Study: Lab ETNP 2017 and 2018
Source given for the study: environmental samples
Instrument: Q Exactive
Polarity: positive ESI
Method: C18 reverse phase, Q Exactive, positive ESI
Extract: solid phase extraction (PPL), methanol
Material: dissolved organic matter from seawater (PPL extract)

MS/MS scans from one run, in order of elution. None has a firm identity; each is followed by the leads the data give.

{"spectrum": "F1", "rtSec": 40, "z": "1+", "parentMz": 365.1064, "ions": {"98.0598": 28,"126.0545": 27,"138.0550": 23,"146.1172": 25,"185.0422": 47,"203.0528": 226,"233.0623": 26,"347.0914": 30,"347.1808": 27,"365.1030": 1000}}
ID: Mass differences fit C6H10O5 to 203.0528, C6H12O6 to 185.0422. Fragments with one fitting formula: 146.1172 C7H16NO2+, 138.0550 C7H8NO2+, 98.0598 C5H8NO+. Tentative formulas, best first: C19H17N4O2S+ (68% of fragment height).

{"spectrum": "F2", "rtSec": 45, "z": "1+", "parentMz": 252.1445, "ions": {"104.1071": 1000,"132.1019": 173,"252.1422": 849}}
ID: Fragments with one fitting formula: 132.1019 C6H14NO2+, 104.1071 C5H14NO+. Often a marker: 104.1071 (choline); isomers are possible. Tentative formulas, best first: C10H22NO6+ (77% of fragment height).

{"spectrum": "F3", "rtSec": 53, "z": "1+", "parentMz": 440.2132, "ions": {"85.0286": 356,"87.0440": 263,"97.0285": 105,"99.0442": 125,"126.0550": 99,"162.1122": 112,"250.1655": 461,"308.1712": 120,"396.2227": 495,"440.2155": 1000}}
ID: Mass differences fit CO2 to 396.2227, C5H8O4 to 308.1712. Tentative formulas, best first: C18H34NO11+ (93% of fragment height). Assuming C18H34NO11+: fragments: 396.2227 C17H34NO9+, 308.1712 C13H26NO7+, 250.1655 C11H24NO5+, 162.1122 C7H16NO3+, 99.0442 C5H7O2+, 97.0285 C5H5O2+, 87.0440 C4H7O2+, 85.0286 C4H5O2+.

{"spectrum": "F4", "rtSec": 153, "parentMz": 338.1235, "ions": {"126.0911": [84, "C7H12NO+"],"150.0551": [98, "C8H8NO2+"],"258.1120": [95, "C15H16NO3+"],"260.0919": [211, "C14H14NO4+"],"274.1068": [286, "C15H16NO4+"],"292.1199": 98,"302.1026": [666, "C16H16NO5+"],"320.1143": 530,"320.1865": 118,"338.1248": [1000, "precursor"]}}
ID: Likely formula C16H19NO7 ([M+H]+, ion C16H20NO7+).

{"spectrum": "F5", "rtSec": 348, "z": "1+", "parentMz": 338.2690, "ions": {"260.2374": [83, "C18H30N+"],"278.2479": [171, "C18H32NO+"],"288.2321": [122, "C19H30NO+"],"303.1228": 76,"303.1589": 85,"306.2428": [1000, "C19H32NO2+"],"320.1520": 59,"321.1333": 100,"321.1699": 81,"338.2687": [375, "precursor"]}}
ID: Likely formula C20H35NO3 ([M+H]+, ion C20H36NO3+).

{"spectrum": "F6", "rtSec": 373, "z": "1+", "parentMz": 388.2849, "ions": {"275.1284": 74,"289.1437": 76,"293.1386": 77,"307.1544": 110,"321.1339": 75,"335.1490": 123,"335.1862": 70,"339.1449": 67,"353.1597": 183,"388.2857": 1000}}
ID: No annotation.

{"spectrum": "F7", "rtSec": 384, "z": "1+", "parentMz": 384.2538, "ions": {"117.0911": [313, "C6H13O2+"],"175.1332": [134, "C9H19O3+"],"200.1433": [141, "C14H18N+"],"215.1670": [336, "C15H21N+•"],"303.1591": 100,"321.1697": 86,"331.1540": 111,"349.1649": 193,"367.1759": 112,"384.2538": [1000, "precursor"]}}
ID: Ion formula probably C24H34NO3+. A better scan would help confirm this.

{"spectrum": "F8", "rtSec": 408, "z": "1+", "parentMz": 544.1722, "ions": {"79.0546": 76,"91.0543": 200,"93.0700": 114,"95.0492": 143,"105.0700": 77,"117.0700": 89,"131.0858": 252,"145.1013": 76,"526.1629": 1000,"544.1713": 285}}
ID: Mass differences fit H2O to 526.1629. Fragments with one fitting formula: 131.0858 C10H11+, 117.0700 C9H9+, 105.0700 C8H9+, 95.0492 C6H7O+, 93.0700 C7H9+, 91.0543 C7H7+, 79.0546 C6H7+. Often a marker: 91.0543 (benzyl or tropylium); isomers are possible.

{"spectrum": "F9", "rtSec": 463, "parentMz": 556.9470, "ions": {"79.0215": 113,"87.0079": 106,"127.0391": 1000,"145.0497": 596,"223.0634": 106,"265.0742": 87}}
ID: Fragments with one fitting formula: 145.0497 C6H9O4+, 127.0391 C6H7O3+, 87.0079 C3H3O3+.

{"spectrum": "F10", "rtSec": 521, "parentMz": 305.2111, "ions": {"107.0855": [494, "C8H11+"],"119.0856": [530, "C9H11+"],"121.1012": 665,"145.1013": 518,"185.1326": [590, "C14H17+"],"201.1272": [665, "C14H17O+"],"203.1432": [593, "C14H19O+"],"259.1689": [516, "C17H23O2+"],"287.1644": 1000,"287.2006": [535, "C19H27O2+"]}}
ID: Composition C19H29O3+; not identified further.

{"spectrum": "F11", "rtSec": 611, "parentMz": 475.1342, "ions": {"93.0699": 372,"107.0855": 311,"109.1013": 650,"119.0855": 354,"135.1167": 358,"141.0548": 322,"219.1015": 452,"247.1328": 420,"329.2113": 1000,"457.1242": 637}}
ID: Mass differences fit H2O to 457.1242. Fragments with one fitting formula: 141.0548 C7H9O3+, 135.1167 C10H15+, 119.0855 C9H11+, 109.1013 C8H13+, 107.0855 C8H11+, 93.0699 C7H9+.

{"spectrum": "F12", "rtSec": 651, "parentMz": 598.3585, "ions": {"121.0649": [443, "C8H9O+"],"165.0911": [453, "C10H13O2+"],"193.0495": [314, "C10H9O4+"],"209.1536": [500, "C13H21O2+"],"217.1226": [486, "C14H17O2+"],"365.1595": [343, "C19H25O7+"],"373.1651": 871,"391.1752": 431,"527.3006": [1000, "C31H43O7+"],"545.3116": [884, "C31H45O8+"]}}
ID: Likely formula C31H48O10 ([M+NH4]+, ion C31H52NO10+).

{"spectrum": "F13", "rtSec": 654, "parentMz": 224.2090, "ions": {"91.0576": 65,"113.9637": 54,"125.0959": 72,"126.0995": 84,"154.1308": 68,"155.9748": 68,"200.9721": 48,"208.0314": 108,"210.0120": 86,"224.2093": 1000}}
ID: Composition C15H27O+; not identified further. The selected precursor is its M+1 isotope peak.

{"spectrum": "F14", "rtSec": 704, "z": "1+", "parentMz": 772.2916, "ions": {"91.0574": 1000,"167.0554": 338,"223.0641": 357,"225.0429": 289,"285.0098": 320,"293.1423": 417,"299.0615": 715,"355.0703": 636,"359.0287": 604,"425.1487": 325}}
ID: Likely siloxane background ion.
